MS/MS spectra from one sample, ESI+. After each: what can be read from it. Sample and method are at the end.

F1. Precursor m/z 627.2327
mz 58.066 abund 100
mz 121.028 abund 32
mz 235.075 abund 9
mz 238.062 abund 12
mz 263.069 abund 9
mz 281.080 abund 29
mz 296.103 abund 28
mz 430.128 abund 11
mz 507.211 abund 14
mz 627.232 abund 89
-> Tentative formulas, best first: C35H35N2O9+, score 0.09. By mass alone: 58.066 C3H8N+. Energy setting: 27.5.

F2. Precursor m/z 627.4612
mz 67.055 abund 77 = C5H7+
mz 79.055 abund 74 = C6H7+
mz 81.070 abund 78 = C6H9+
mz 93.070 abund 82 = C7H9+
mz 95.050 abund 54 = C6H7O+
mz 95.086 abund 55 = C7H11+
mz 107.086 abund 51 = C8H11+
mz 223.133 abund 54 = C13H19O3+
mz 275.200 abund 65 = C18H27O2+
mz 627.462 abund 100 = precursor
-> Ion formula probably C39H63O6+. Energy setting: 27.5.

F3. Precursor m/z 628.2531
mz 492.294 abund 4
mz 538.189 abund 4
mz 540.164 abund 5 = C31H26NO8+ (loss of C5H12O)
mz 554.177 abund 4
mz 567.189 abund 8 = C33H29NO8+•
mz 570.213 abund 4 = C33H32NO8+ (loss of C3H6O)
mz 583.182 abund 6
mz 598.206 abund 52 = C34H32NO9+ (loss of C2H6)
mz 613.229 abund 41 = C35H35NO9+•
mz 628.252 abund 100 = precursor
-> Ion formula probably C36H38NO9+. Likely class: Pyrroles. Confidence 0.66. Energy setting: 27.5.

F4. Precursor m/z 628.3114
mz 75.045 abund 17 = C3H7O2+
mz 79.055 abund 19 = C6H7+
mz 81.070 abund 19 = C6H9+
mz 101.060 abund 26 = C5H9O2+
mz 105.034 abund 27 = C7H5O+
mz 109.065 abund 10 = C7H9O+
mz 111.081 abund 74 = C7H11O+
mz 141.091 abund 18 = C8H13O2+
mz 568.290 abund 18 = C32H42NO8+ (loss of C2H4O2)
mz 628.310 abund 100 = precursor
-> Ion formula probably C34H46NO10+. Confidence 0.87. Energy setting: 27.5.

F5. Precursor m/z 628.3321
mz 58.066 abund 29 = C3H8N+
mz 69.034 abund 7 = C4H5O+
mz 81.034 abund 3 = C5H5O+
mz 85.029 abund 8 = C4H5O2+
mz 91.055 abund 3 = C7H7+
mz 97.028 abund 4 = C5H5O2+
mz 430.257 abund 7 = C22H38O8+•
mz 448.269 abund 12 = C25H38NO6+ (loss of C6H12O6)
mz 610.323 abund 8 = C31H48NO11+ (loss of H2O)
mz 628.332 abund 100 = precursor
-> Ion formula probably C31H50NO12+. Confidence 0.84. Energy setting: 27.5.

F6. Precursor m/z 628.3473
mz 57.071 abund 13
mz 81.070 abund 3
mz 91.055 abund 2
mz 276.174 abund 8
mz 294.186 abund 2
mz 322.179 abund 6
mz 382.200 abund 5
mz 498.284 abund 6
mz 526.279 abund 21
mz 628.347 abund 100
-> Tentative formulas, best first: C35H50NO9+, score 0.65. If C35H50NO9+: fragments: 526.279 C30H40NO7+, 498.284 C29H40NO6+, 382.200 C23H28NO4+, 322.179 C21H24NO2+, 294.186 C20H24NO+, 276.174 C20H22N+, 91.055 C7H7+, 81.070 C6H9+, 57.071 C4H9+. Energy setting: 27.5.

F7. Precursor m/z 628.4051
mz 67.055 abund 59 = C5H7+
mz 79.055 abund 65 = C6H7+
mz 81.034 abund 63 = C5H5O+
mz 81.070 abund 100 = C6H9+
mz 91.055 abund 67 = C7H7+
mz 93.070 abund 49 = C7H9+
mz 193.122 abund 50 = C12H17O2+
mz 211.133 abund 61 = C12H19O3+
mz 285.169 abund 59
mz 291.195 abund 74 = C18H27O3+
-> Likely formula C33H54O10 ([M+NH4]+, ion C33H58NO10+). Confidence 0.85. Energy setting: 27.5.

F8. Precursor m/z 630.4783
mz 57.071 abund 37 = C4H9+
mz 71.086 abund 25 = C5H11+
mz 73.065 abund 9 = C4H9O+
mz 85.102 abund 19 = C6H13+
mz 87.045 abund 10 = C4H7O2+
mz 89.060 abund 100 = C4H9O2+
mz 117.091 abund 6 = C6H13O2+
mz 133.086 abund 49 = C6H13O3+
mz 177.112 abund 22 = C8H17O4+
mz 243.232 abund 8 = C15H31O2+
-> [M+NH4]+ of C31H64O11; a weak lead is CCCCCCCCCCCOCCOCCOCCOCCOCCOCCOCCOCCOCCOCCO or something close to it. Likely class: Organooxygen compounds. Confidence 0.59. Energy setting: 27.5.
Ranked candidates for C31H64O11 [M+NH4]+: CCCCCCCCCCCOCCOCCOCCOCCOCCOCCOCCOCCOCCOCCO, p=0.59; none of these, p=0.41

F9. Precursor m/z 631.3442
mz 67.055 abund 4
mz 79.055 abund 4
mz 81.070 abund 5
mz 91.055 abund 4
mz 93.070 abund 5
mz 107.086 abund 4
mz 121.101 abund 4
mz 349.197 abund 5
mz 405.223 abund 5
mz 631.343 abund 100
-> Tentative formulas, best first: C30H51N2O12+, score 0.09. By mass alone: 121.101 C9H13+, 107.086 C8H11+, 93.070 C7H9+, 91.055 C7H7+, 81.070 C6H9+, 79.055 C6H7+, 67.055 C5H7+. Possible markers: 91.055 (benzyl or tropylium). Energy setting: 27.5.

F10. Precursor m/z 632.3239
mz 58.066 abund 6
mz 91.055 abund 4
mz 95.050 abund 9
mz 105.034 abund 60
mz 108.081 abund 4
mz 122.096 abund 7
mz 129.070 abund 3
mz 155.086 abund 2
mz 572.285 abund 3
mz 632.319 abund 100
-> By mass alone: 122.096 C8H12N+, 108.081 C7H10N+, 95.050 C6H7O+, 91.055 C7H7+, 58.066 C3H8N+. Energy setting: 27.5.

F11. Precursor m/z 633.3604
mz 67.055 abund 2 = C5H7+
mz 69.086 abund 2
mz 79.055 abund 2 = C6H7+
mz 81.034 abund 1 = C5H5O+
mz 81.070 abund 3 = C6H9+
mz 93.071 abund 2 = C7H9+
mz 119.086 abund 2 = C9H11+
mz 349.198 abund 8 = C18H30NaO5+
mz 405.224 abund 5 = C21H34NaO6+
mz 633.361 abund 100 = precursor
-> Likely formula C33H54O10 ([M+Na]+, ion C33H54NaO10+). Confidence 0.84. Energy setting: 27.5.

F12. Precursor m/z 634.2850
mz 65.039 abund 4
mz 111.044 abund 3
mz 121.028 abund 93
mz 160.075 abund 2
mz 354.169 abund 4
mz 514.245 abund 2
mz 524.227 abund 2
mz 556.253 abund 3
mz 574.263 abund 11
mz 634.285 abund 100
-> Tentative formulas, best first: C32H44NO12+, score 0.57. If C32H44NO12+: main product ions: 574.263 C30H40NO10+, 354.169 C21H24NO4+, 121.028 C7H5O2+, 65.039 C5H5+. Losses from the precursor: C2H4O2 to 574.263. Energy setting: 27.5.

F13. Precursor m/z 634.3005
mz 95.049 abund 9 = C6H7O+
mz 105.034 abund 56 = C7H5O+
mz 229.143 abund 5
mz 276.174 abund 10 = C20H22N+
mz 322.180 abund 6 = C21H24NO2+
mz 382.202 abund 5 = C23H28NO4+
mz 437.253 abund 6 = C24H37O7+ (loss of C12H7NO2)
mz 518.253 abund 6 = C31H36NO6+ (loss of C5H8O3)
mz 546.248 abund 16 = C32H36NO7+ (loss of C4H8O2)
mz 634.299 abund 100 = precursor
-> Ion formula probably C36H44NO9+. Confidence 0.73. Energy setting: 27.5.

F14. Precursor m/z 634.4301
mz 55.055 abund 37 = C4H7+
mz 67.055 abund 41 = C5H7+
mz 79.055 abund 49 = C6H7+
mz 81.070 abund 94 = C6H9+
mz 89.060 abund 42
mz 91.055 abund 54 = C7H7+
mz 105.070 abund 40 = C8H9+
mz 119.086 abund 40 = C9H11+
mz 273.184 abund 79 = C18H25O2+
mz 291.196 abund 100 = C18H27O3+
-> Likely formula C36H56O8 ([M+NH4]+, ion C36H60NO8+). Confidence 0.85. Energy setting: 27.5.

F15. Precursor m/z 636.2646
mz 65.039 abund 4 = C5H5+
mz 111.044 abund 3
mz 121.029 abund 79 = C7H5O2+
mz 145.029 abund 2
mz 177.055 abund 4 = C10H9O3+
mz 356.149 abund 4 = C20H22NO5+
mz 540.222 abund 3
mz 558.234 abund 2
mz 576.244 abund 8 = C29H38NO11+ (loss of C2H4O2)
mz 636.264 abund 100 = precursor
-> Ion formula probably C31H42NO13+. Confidence 0.63. Energy setting: 27.5.

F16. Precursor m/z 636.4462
mz 55.055 abund 50 = C4H7+
mz 67.055 abund 61 = C5H7+
mz 79.055 abund 55 = C6H7+
mz 81.070 abund 72 = C6H9+
mz 91.055 abund 51 = C7H7+
mz 93.070 abund 46 = C7H9+
mz 95.050 abund 60 = C6H7O+
mz 275.200 abund 100 = C18H27O2+
mz 291.195 abund 60 = C18H27O3+
mz 293.211 abund 82 = C18H29O3+
-> Likely formula C36H58O8 ([M+NH4]+, ion C36H62NO8+). Confidence 0.77. Energy setting: 27.5.

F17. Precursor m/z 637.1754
mz 69.034 abund 42 = C4H5O+
mz 81.034 abund 17 = C5H5O+
mz 85.029 abund 40 = C4H5O2+
mz 97.029 abund 35 = C5H5O2+
mz 109.029 abund 100 = C6H5O2+
mz 127.039 abund 57 = C6H7O3+
mz 169.049 abund 14 = C8H9O4+
mz 187.060 abund 17 = C8H11O5+
mz 205.070 abund 20 = C8H13O6+
mz 287.054 abund 94 = C15H11O6+
-> [M+H]+ of C29H32O16; a weak lead is CC(=O)OC1C(O)C(Oc2c(-c3ccc(O)cc3)oc3cc(O)cc(O)c3c2=O)OC(C)C1OC1OC(CO)C(O)C(O)C1O or something close to it. Confidence 0.52. Energy setting: 27.5.

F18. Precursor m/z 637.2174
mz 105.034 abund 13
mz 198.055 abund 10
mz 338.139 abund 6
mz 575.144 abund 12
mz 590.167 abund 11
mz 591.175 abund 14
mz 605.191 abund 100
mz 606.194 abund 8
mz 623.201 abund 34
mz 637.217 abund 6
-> Tentative formulas, best first: C36H33N2O9+, score 0.13. Losses from the precursor: CH4O to 605.191, C2H6O to 591.175. Energy setting: 27.5.

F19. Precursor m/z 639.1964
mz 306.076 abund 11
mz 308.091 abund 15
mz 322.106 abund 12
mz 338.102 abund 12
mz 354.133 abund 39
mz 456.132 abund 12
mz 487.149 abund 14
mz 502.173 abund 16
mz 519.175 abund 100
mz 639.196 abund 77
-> Tentative formulas, best first: C35H31N2O10+, score 0.18. Energy setting: 27.5.

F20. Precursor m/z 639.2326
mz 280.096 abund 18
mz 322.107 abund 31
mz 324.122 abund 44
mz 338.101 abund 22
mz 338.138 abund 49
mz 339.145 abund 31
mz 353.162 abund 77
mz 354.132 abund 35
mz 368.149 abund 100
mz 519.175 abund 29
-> Tentative formulas, best first: C36H35N2O9+, score 0.13. Energy setting: 27.5.

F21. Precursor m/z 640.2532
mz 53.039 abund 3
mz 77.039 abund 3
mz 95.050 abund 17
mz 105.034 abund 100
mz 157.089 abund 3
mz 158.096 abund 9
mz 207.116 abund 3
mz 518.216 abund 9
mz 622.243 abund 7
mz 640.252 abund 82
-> Tentative formulas, best first: C37H38NO9+, score 0.72. If C37H38NO9+: peaks explained: 622.243 C37H36NO8+, 518.216 C30H32NO7+, 158.096 C11H12N+, 105.034 C7H5O+, 95.050 C6H7O+. Energy setting: 27.5.

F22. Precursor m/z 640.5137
mz 57.071 abund 32 = C4H9+
mz 67.055 abund 40 = C5H7+
mz 81.070 abund 48 = C6H9+
mz 91.055 abund 31 = C7H7+
mz 93.070 abund 28 = C7H9+
mz 95.086 abund 33 = C7H11+
mz 269.174 abund 31 = C15H25O4+
mz 275.200 abund 31 = C18H27O2+
mz 313.273 abund 97 = C19H37O3+
mz 507.403 abund 100 = C31H55O5+ (loss of C6H15NO2)
-> Likely formula C37H66O7 ([M+NH4]+, ion C37H70NO7+). Confidence 0.74. Energy setting: 27.5.

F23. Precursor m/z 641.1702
mz 69.034 abund 3
mz 85.029 abund 7 = C4H5O2+
mz 153.018 abund 6 = C7H5O4+
mz 229.049 abund 3
mz 274.047 abund 5
mz 285.039 abund 5 = C15H9O6+
mz 302.041 abund 11 = C15H10O7+•
mz 317.065 abund 100 = C16H13O7+
mz 318.068 abund 3
mz 479.117 abund 6 = C22H23O12+ (loss of C6H10O5)
-> Likely formula C28H32O17 ([M+H]+, ion C28H33O17+). Likely class: Flavonoids. Confidence 0.99. Energy setting: 27.5.
Ranked candidates for C28H32O17 [M+H]+: Isorhamnetin 3-gentiobioside, COc1cc(-c2oc3cc(O)cc(O)c3c(=O)c2OC2OC(COC3OC(CO)C(O)C(O)C3O)C(O)C(O)C2O)ccc1O, p=0.30; Isorhamnetin 3-sophoroside, COc1cc(-c2oc3cc(O)cc(O)c3c(=O)c2OC2OC(CO)C(O)C(O)C2OC2OC(CO)C(O)C(O)C2O)ccc1O, p=0.09; RH-Mpap, COc1cc(O)c2c(=O)c(OC3OC(CO)C(O)C(O)C3OC3OC(CO)C(O)C(O)C3O)c(-c3ccc(O)c(O)c3)oc2c1, p=0.03; none of these, p=0.58

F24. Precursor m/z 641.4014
mz 55.055 abund 7 = C4H7+
mz 67.055 abund 7 = C5H7+
mz 79.055 abund 8 = C6H7+
mz 81.070 abund 10 = C6H9+
mz 91.055 abund 6 = C7H7+
mz 93.070 abund 8 = C7H9+
mz 95.086 abund 6 = C7H11+
mz 105.070 abund 6 = C8H9+
mz 275.200 abund 5 = C18H27O2+
mz 641.400 abund 100 = precursor
-> Ion formula probably C36H58NaO8+. Confidence 0.56. Energy setting: 27.5.

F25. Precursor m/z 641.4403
mz 67.055 abund 24 = C5H7+
mz 79.055 abund 23 = C6H7+
mz 81.070 abund 31 = C6H9+
mz 91.055 abund 23 = C7H7+
mz 93.070 abund 28 = C7H9+
mz 105.070 abund 27 = C8H9+
mz 275.200 abund 100 = C18H27O2+
mz 293.211 abund 22 = C18H29O3+
mz 349.237 abund 47 = C21H33O4+
mz 623.430 abund 19 = C39H59O6+ (loss of H2O)
-> Likely formula C39H60O7 ([M+H]+, ion C39H61O7+). Confidence 0.71. Energy setting: 27.5.
Ranked candidates for C39H60O7 [M+H]+: CCC=CCC1C(=O)C=CC1CCCCCCCC(=O)OCC(CO)OC(=O)CCCCCCCC1C=CC(=O)C1CC=CCC (in silico), p=0.13; CCC=CCC1C(=O)C=CC1CCCCCCCC(=O)OCC(O)COC(=O)CCCCCCCC1C=CC(=O)C1CC=CCC (in silico), p=0.04; none of these, p=0.83

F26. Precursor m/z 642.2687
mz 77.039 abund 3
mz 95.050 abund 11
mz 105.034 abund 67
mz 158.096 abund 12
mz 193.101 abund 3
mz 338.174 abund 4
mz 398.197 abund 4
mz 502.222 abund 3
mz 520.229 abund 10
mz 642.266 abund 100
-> By mass alone: 158.096 C11H12N+, 95.050 C6H7O+. Energy setting: 27.5.

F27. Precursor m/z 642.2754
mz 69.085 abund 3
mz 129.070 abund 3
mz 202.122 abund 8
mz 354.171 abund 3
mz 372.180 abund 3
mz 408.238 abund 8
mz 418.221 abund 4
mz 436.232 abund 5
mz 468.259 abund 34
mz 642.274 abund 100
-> Tentative formulas, best first: C30H44NO14+, score 0.70. If C30H44NO14+: fragment formulas: 468.259 C24H38NO8+, 418.221 C23H32NO6+, 408.238 C22H34NO6+, 372.180 C21H26NO5+, 354.171 C21H24NO4+, 202.122 C13H16NO+, 129.070 C10H9+. Energy setting: 27.5.

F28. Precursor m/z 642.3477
mz 58.066 abund 34 = C3H8N+
mz 69.034 abund 5 = C4H5O+
mz 85.029 abund 4 = C4H5O2+
mz 87.045 abund 2 = C4H7O2+
mz 97.029 abund 2 = C5H5O2+
mz 104.071 abund 2 = C4H10NO2+
mz 137.060 abund 2 = C8H9O2+
mz 249.127 abund 3 = C18H17O+
mz 430.258 abund 2 = C25H36NO5+
mz 642.347 abund 100 = precursor
-> Ion formula probably C32H52NO12+. Confidence 0.60. Energy setting: 27.5.

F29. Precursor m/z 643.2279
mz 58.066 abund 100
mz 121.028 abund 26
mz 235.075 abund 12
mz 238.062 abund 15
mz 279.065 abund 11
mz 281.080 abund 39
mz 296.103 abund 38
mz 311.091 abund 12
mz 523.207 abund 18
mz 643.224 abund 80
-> Tentative formulas, best first: C35H35N2O10+, score 0.18. By mass alone: 58.066 C3H8N+. Energy setting: 27.5.

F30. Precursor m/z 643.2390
mz 441.192 abund 32
mz 453.152 abund 15 = C23H23N3O7+•
mz 467.171 abund 25
mz 468.177 abund 14 = C24H26N3O7+ (loss of C10H9NO2)
mz 469.187 abund 13
mz 481.147 abund 14 = C24H23N3O8+•
mz 496.171 abund 14 = C25H26N3O8+ (loss of C9H9NO)
mz 555.224 abund 24 = C31H31N4O6+ (loss of C3H4O3)
mz 583.218 abund 100 = C32H31N4O7+ (loss of C2H4O2)
mz 643.238 abund 57 = precursor
-> Ion formula probably C34H35N4O9+. Confidence 0.81. Energy setting: 27.5.

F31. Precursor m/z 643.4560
mz 67.055 abund 41 = C5H7+
mz 79.055 abund 51 = C6H7+
mz 81.070 abund 100 = C6H9+
mz 91.055 abund 33 = C7H7+
mz 93.070 abund 34 = C7H9+
mz 95.086 abund 28 = C7H11+
mz 105.070 abund 29 = C8H9+
mz 109.065 abund 32 = C7H9O+
mz 291.195 abund 64 = C18H27O3+
mz 335.257 abund 37 = C21H35O3+
-> Ion formula probably C39H63O7+. Confidence 0.89. Energy setting: 27.5.

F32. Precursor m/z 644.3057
mz 91.055 abund 3 = C7H7+
mz 95.050 abund 9 = C6H7O+
mz 105.034 abund 52 = C7H5O+
mz 108.081 abund 4 = C7H10N+
mz 366.170 abund 10 = C22H24NO4+
mz 370.203 abund 3 = C22H28NO4+
mz 524.267 abund 4 = C30H38NO7+ (loss of C4H8O4)
mz 552.259 abund 9 = C31H38NO8+ (loss of C3H8O3)
mz 584.285 abund 13 = C32H42NO9+ (loss of C2H4O2)
mz 644.305 abund 100 = precursor
-> Ion formula probably C34H46NO11+. Confidence 0.56. Energy setting: 27.5.

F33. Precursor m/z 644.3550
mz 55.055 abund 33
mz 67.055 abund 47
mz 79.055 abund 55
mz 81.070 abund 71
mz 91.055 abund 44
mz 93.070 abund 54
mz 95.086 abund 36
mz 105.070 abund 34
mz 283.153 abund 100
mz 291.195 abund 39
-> Tentative formulas, best first: C32H55NO10P+, score 0.31. By mass alone: 105.070 C8H9+, 95.086 C7H11+, 93.070 C7H9+, 91.055 C7H7+, 81.070 C6H9+, 79.055 C6H7+, 67.055 C5H7+, 55.055 C4H7+. Possible markers: 91.055 (benzyl or tropylium). Energy setting: 27.5.

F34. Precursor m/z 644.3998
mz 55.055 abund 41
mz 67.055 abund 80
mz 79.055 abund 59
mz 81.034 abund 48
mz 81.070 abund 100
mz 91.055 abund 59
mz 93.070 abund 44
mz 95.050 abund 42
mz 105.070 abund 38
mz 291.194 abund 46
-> Tentative formulas, best first: C33H58NO11+, score 0.66. The first would be C33H54O11 as [M+NH4]+. If C33H58NO11+: assigned ions: 291.194 C18H27O3+, 105.070 C8H9+, 95.050 C6H7O+, 93.070 C7H9+, 91.055 C7H7+, 81.070 C6H9+, 81.034 C5H5O+, 79.055 C6H7+, 67.055 C5H7+, 55.055 C4H7+. Energy setting: 27.5.

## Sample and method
Organism listed for the study: Aconitum carmichaelii
MS platform: Q Exactive
Dataset: Reference metabolome of Aconitum carmichaelii, several tissues, redundant spectra removed
